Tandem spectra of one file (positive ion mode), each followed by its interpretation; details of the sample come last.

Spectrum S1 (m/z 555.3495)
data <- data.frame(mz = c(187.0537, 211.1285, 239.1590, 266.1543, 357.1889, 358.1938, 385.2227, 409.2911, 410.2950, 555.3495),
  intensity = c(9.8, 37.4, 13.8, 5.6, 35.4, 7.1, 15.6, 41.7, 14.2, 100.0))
Precursor loses C6H10O4 to 409.2911. [M+Na]+ of C28H52O9; a weak lead is CCCCCCCCCC(CC(=O)O)OC(=O)CC(CCCCCCC)OC1OC(C)C(O)C(O)C1O or something close to it. Likely class: Fatty Acyls. Retention time: 345 s.
Structure candidates for C28H52O9 [M+Na]+, most likely first: CCCCCCCCCC(CC(=O)O)OC(=O)CC(CCCCCCC)OC1OC(C)C(O)C(O)C1O: 0.40; CCCCCCCCCC(CC(=O)OC(CCCCCCC)CC(=O)O)OC1OC(C)C(O)C(O)C1O: 0.15; other: 0.45

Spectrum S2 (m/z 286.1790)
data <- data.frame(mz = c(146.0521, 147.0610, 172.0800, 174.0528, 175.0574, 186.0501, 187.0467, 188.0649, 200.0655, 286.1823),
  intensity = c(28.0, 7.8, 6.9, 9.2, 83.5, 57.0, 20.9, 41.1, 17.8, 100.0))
Ion formula probably C18H24NO2+. This scan alone may not settle the call. Some main peaks are unassigned, so the spectrum may be mixed. Retention time: 345 s.

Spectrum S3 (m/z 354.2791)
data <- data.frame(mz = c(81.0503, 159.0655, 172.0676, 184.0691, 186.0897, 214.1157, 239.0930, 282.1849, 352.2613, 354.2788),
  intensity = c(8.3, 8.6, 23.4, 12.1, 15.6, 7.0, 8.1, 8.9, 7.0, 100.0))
Ion formula probably C24H36NO+. This scan alone may not settle the call. Retention time: 345 s.

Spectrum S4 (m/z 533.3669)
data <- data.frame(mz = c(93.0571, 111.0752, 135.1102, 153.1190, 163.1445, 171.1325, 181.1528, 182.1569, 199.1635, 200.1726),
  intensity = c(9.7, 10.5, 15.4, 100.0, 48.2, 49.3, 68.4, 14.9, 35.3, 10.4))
Ion formula probably C28H53O9+. This scan alone may not settle the call. Some main peaks are unassigned, so the spectrum may be mixed. Retention time: 345 s.

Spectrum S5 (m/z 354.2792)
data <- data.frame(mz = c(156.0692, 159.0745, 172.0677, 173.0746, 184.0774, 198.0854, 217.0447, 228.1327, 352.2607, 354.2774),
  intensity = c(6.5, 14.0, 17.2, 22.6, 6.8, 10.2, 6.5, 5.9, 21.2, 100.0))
Ion formula probably C24H36NO+. This scan alone may not settle the call. Retention time: 347 s.

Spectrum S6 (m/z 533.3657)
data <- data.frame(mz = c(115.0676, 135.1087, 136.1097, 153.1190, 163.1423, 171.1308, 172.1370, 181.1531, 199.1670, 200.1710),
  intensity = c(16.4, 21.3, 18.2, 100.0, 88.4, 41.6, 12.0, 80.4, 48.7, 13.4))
Ion formula probably C28H53O9+. This scan alone may not settle the call. Some main peaks are unassigned, so the spectrum may be mixed. Retention time: 347 s.

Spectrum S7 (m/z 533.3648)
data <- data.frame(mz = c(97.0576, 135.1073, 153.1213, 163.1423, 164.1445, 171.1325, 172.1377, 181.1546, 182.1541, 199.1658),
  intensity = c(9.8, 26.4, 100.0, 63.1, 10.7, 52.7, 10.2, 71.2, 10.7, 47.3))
Ion formula probably C28H53O9+. This scan alone may not settle the call. Some main peaks are unassigned, so the spectrum may be mixed. Retention time: 349 s.

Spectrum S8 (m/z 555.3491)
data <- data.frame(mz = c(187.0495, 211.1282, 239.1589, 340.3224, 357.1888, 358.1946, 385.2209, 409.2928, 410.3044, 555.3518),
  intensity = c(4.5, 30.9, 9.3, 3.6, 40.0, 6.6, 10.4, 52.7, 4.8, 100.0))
Precursor loses C6H10O4 to 409.2928. Main product ions: 239.1589 C12H24NaO3+, 211.1282 C10H20NaO3+. [M+Na]+ of C28H52O9; a weak lead is CCCCCCCCCC(CC(=O)O)OC(=O)CC(CCCCCCC)OC1OC(C)C(O)C(O)C1O or something close to it. Retention time: 351 s.
Structure candidates for C28H52O9 [M+Na]+, most likely first: CCCCCCCCCC(CC(=O)O)OC(=O)CC(CCCCCCC)OC1OC(C)C(O)C(O)C1O: 0.40; CCCCCCCCCC(CC(=O)OC(CCCCCCC)CC(=O)O)OC1OC(C)C(O)C(O)C1O: 0.15; other: 0.45

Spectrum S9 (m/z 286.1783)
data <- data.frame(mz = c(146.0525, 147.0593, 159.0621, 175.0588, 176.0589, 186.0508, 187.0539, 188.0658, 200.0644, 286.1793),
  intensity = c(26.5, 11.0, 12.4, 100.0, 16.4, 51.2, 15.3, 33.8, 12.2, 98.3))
Ion formula probably C18H24NO2+. This scan alone may not settle the call. Some main peaks are unassigned, so the spectrum may be mixed. Retention time: 351 s.

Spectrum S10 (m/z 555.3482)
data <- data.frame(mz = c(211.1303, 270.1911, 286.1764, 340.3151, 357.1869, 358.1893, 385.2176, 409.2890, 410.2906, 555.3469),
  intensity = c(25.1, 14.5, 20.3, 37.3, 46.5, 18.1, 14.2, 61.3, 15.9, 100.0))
Precursor loses C6H10O4 to 409.2890. Likely formula C28H52O9 ([M+Na]+, ion C28H52NaO9+). This scan alone may not settle the call. Retention time: 353 s.
Structure candidates for C28H52O9 [M+Na]+, most likely first: CCCCCCCCCC(CC(=O)O)OC(=O)CC(CCCCCCC)OC1OC(C)C(O)C(O)C1O: 0.30; CCCCCCCCCC(CC(=O)OC(CCCCCCC)CC(=O)O)OC1OC(C)C(O)C(O)C1O: 0.10; other: 0.60

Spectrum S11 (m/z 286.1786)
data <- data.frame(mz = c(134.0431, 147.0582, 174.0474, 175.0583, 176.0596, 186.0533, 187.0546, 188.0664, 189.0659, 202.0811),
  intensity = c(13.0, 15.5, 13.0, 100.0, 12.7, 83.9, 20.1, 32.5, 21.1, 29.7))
Ion formula probably C18H24NO2+. This scan alone may not settle the call. Some main peaks are unassigned, so the spectrum may be mixed. Retention time: 353 s.

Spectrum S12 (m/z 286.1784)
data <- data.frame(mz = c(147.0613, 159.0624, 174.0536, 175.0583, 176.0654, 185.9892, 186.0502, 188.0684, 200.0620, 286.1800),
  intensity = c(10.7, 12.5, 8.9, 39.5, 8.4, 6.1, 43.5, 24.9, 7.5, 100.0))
Peaks explained: 188.0684 C11H10NO2+, 174.0536 C10H8NO2+. Likely formula C18H23NO2 ([M+H]+, ion C18H24NO2+). Retention time: 355 s.

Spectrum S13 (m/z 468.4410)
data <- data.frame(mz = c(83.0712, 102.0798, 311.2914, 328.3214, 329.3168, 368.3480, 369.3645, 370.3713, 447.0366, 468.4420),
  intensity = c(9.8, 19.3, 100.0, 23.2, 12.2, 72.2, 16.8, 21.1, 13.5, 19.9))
Peaks explained: 368.3480 C23H46NO2+, 328.3214 C20H42NO2+, 311.2914 C20H39O2+. Likely CCCCCCCCCCCCCCCCCC(=O)OCCN1C(C)(C)CC(O)CC1(C)C or a close isomer (C29H57NO3, [M+H]+). Likely class: Fatty Acyls. Retention time: 359 s.
Structure candidates for C29H57NO3 [M+H]+, most likely first: CCCCCCCCCCCCCCCCCC(=O)OCCN1C(C)(C)CC(O)CC1(C)C: 0.72; other: 0.28

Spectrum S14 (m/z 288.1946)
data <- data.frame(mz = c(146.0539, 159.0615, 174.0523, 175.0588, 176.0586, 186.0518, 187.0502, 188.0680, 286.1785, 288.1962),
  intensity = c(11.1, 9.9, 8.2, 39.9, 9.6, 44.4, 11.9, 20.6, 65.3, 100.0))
Ion formula probably C18H26NO2+. This scan alone may not settle the call. Retention time: 361 s.

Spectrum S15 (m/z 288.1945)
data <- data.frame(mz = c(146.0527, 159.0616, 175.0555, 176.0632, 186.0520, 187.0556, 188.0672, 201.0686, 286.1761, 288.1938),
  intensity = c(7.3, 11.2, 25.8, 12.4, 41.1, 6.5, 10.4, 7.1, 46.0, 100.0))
Ion formula probably C18H26NO2+. This scan alone may not settle the call. Some main peaks are unassigned, so the spectrum may be mixed. Retention time: 363 s.

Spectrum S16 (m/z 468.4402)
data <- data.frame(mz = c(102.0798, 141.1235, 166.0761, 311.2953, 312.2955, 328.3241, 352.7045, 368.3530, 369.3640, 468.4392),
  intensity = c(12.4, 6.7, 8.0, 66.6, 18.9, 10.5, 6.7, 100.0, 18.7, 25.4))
Fragment formulas: 368.3530 C23H46NO2+, 328.3241 C20H42NO2+, 311.2953 C20H39O2+. Likely CCCCCCCCCCCCCCCCCC(=O)OCCN1C(C)(C)CC(O)CC1(C)C or a close isomer (C29H57NO3, [M+H]+). Likely class: Fatty Acyls. Retention time: 367 s.
Structure candidates for C29H57NO3 [M+H]+, most likely first: CCCCCCCCCCCCCCCCCC(=O)OCCN1C(C)(C)CC(O)CC1(C)C: 0.75; other: 0.25

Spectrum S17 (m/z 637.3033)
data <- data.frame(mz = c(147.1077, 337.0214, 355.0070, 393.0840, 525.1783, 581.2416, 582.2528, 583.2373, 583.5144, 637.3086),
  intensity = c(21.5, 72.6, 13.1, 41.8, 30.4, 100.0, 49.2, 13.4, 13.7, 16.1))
Precursor loses C4H8 to 581.2416. Ion formula probably C23H46N6NaO13+. This scan alone may not settle the call. Retention time: 370 s.

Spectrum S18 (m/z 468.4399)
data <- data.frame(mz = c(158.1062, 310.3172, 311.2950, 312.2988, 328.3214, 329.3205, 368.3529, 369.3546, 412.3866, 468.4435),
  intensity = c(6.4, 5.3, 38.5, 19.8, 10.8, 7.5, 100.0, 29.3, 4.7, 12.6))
Fragment formulas: 368.3529 C23H46NO2+, 328.3214 C20H42NO2+, 311.2950 C20H39O2+. [M+H]+ of C29H57NO3; a weak lead is CCCCCCCCCCCCCCCCCC(=O)OCCN1C(C)(C)CC(O)CC1(C)C or something close to it. Retention time: 371 s.
Structure candidates for C29H57NO3 [M+H]+, most likely first: CCCCCCCCCCCCCCCCCC(=O)OCCN1C(C)(C)CC(O)CC1(C)C: 0.60; other: 0.40

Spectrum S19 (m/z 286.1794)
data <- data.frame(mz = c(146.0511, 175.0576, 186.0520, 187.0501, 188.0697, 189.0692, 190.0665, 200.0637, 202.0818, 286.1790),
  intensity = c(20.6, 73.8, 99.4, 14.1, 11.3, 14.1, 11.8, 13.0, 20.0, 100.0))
Ion formula probably C18H24NO2+. This scan alone may not settle the call. Some main peaks are unassigned, so the spectrum may be mixed. Retention time: 372 s.

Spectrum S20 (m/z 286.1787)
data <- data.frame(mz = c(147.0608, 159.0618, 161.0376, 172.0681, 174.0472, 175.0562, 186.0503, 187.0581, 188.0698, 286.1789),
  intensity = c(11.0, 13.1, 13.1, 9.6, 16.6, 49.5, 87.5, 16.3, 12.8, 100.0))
Ion formula probably C18H24NO2+. This scan alone may not settle the call. Some main peaks are unassigned, so the spectrum may be mixed. Retention time: 373 s.

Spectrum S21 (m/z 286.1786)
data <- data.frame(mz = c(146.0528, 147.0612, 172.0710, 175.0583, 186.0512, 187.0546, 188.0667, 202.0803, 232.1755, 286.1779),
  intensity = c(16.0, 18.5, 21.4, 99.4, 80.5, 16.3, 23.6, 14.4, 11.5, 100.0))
Ion formula probably C18H24NO2+. This scan alone may not settle the call. Some main peaks are unassigned, so the spectrum may be mixed. Retention time: 376 s.

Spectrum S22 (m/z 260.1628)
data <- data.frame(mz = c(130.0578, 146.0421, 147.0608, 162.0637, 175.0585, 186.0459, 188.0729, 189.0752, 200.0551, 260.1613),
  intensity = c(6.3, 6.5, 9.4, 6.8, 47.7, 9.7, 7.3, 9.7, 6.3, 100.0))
Ion formula probably C16H22NO2+. Retention time: 378 s.

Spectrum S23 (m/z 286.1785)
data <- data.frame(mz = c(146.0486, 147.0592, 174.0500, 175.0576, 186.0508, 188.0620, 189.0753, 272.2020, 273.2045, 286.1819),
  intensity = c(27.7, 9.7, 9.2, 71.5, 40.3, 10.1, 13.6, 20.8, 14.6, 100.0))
Ion formula probably C18H24NO2+. This scan alone may not settle the call. Some main peaks are unassigned, so the spectrum may be mixed. Retention time: 382 s.

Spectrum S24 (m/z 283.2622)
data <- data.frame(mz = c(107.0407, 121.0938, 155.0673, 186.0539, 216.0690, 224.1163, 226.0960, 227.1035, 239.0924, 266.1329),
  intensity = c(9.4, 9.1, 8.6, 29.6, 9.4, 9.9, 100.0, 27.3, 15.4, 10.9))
Ion formula probably C18H35O2+. This scan alone may not settle the call. Some main peaks are unassigned, so the spectrum may be mixed. Retention time: 388 s.

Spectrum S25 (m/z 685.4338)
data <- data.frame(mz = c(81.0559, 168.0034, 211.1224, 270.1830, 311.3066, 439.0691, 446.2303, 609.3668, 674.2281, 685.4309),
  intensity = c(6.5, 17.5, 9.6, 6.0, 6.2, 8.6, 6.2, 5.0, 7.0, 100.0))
Ion formula probably C42H63NaO4P+. Another ion of the same compound would help confirm this. Retention time: 394 s.

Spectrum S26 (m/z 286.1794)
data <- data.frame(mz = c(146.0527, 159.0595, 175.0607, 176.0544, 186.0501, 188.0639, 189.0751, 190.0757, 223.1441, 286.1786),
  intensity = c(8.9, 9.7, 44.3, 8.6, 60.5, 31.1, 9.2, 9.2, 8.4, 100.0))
Ion formula probably C18H24NO2+. This scan alone may not settle the call. Retention time: 394 s.

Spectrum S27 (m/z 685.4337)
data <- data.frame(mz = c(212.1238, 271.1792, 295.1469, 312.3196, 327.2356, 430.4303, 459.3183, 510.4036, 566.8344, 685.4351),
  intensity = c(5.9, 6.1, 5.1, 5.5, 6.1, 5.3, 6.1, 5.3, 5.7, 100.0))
Ion formula probably C42H63NaO4P+. Another ion of the same compound would help confirm this. Retention time: 396 s.

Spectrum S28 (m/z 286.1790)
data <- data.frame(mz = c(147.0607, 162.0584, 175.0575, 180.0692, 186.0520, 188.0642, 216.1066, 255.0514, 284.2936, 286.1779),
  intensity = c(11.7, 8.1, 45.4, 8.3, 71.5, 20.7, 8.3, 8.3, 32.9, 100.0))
Ion formula probably C18H24NO2+. This scan alone may not settle the call. Some main peaks are unassigned, so the spectrum may be mixed. Retention time: 396 s.

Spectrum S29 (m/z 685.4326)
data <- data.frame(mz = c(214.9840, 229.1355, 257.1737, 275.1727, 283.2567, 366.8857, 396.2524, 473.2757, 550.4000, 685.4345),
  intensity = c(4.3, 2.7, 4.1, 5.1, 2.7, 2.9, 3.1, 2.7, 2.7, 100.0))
[M+Na]+ of C42H63O4P; best candidate, uncertain: Tris(2,4-di-tert-butylphenyl)phosphate, CC(C)(C)c1ccc(OP(=O)(Oc2ccc(C(C)(C)C)cc2C(C)(C)C)Oc2ccc(C(C)(C)C)cc2C(C)(C)C)c(C(C)(C)C)c1. Another ion of the same compound would help confirm this. Retention time: 398 s.

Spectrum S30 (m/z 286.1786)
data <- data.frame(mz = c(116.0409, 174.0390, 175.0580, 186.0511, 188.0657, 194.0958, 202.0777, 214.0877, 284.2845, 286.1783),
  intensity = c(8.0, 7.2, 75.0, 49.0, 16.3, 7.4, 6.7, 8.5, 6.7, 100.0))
Ion formula probably C18H24NO2+. This scan alone may not settle the call. Some main peaks are unassigned, so the spectrum may be mixed. Retention time: 399 s.

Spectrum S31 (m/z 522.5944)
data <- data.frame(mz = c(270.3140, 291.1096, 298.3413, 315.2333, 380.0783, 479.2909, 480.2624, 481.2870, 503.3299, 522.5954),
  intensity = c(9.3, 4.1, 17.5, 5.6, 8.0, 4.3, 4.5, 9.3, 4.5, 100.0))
Ion formula probably C36H76N+. This scan alone may not settle the call. Retention time: 403 s.

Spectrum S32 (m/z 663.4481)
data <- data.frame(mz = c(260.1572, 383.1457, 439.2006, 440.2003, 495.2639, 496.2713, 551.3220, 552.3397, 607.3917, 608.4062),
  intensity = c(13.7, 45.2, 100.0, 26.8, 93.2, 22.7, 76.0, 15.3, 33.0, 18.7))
Peaks explained: 607.3917 C38H56O4P+, 551.3220 C34H48O4P+, 495.2639 C30H40O4P+, 439.2006 C26H32O4P+. Likely Tris(2,4-di-tert-butylphenyl)phosphate, CC(C)(C)c1ccc(OP(=O)(Oc2ccc(C(C)(C)C)cc2C(C)(C)C)Oc2ccc(C(C)(C)C)cc2C(C)(C)C)c(C(C)(C)C)c1 (C42H63O4P, [M+H]+). Retention time: 405 s.
Structure candidates for C42H63O4P [M+H]+, most likely first: Tris(2,4-di-tert-butylphenyl)phosphate, CC(C)(C)c1ccc(OP(=O)(Oc2ccc(C(C)(C)C)cc2C(C)(C)C)Oc2ccc(C(C)(C)C)cc2C(C)(C)C)c(C(C)(C)C)c1: 0.78; other: 0.22

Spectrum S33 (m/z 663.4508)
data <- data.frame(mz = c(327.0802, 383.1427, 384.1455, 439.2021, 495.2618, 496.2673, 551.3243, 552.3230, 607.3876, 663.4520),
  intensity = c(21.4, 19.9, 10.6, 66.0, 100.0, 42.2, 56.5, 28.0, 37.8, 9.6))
Precursor loses C4H8 to 607.3876. Fragments: 607.3876 C38H56O4P+, 551.3243 C34H48O4P+, 495.2618 C30H40O4P+, 439.2021 C26H32O4P+, 383.1427 C22H24O4P+. Likely Tris(2,4-di-tert-butylphenyl)phosphate, CC(C)(C)c1ccc(OP(=O)(Oc2ccc(C(C)(C)C)cc2C(C)(C)C)Oc2ccc(C(C)(C)C)cc2C(C)(C)C)c(C(C)(C)C)c1 (C42H63O4P, [M+H]+). Retention time: 407 s.
Structure candidates for C42H63O4P [M+H]+, most likely first: Tris(2,4-di-tert-butylphenyl)phosphate, CC(C)(C)c1ccc(OP(=O)(Oc2ccc(C(C)(C)C)cc2C(C)(C)C)Oc2ccc(C(C)(C)C)cc2C(C)(C)C)c(C(C)(C)C)c1: 0.82; other: 0.18

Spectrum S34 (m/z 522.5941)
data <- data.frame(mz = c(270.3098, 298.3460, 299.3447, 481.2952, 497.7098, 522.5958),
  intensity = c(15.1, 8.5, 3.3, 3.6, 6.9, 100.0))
Ion formula probably C36H76N+. This scan alone may not settle the call. Retention time: 407 s.

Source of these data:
Organism: Pseudomonas aeruginosa
Acquired on: microTOF LC
Study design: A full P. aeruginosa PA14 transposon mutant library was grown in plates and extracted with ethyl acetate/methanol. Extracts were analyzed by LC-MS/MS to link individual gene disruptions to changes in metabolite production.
Extract: ethyl acetate/methanol
Genotype: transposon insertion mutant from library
Strain: PA14
Data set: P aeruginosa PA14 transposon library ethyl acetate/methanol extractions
Keywords: proteomics
Accession: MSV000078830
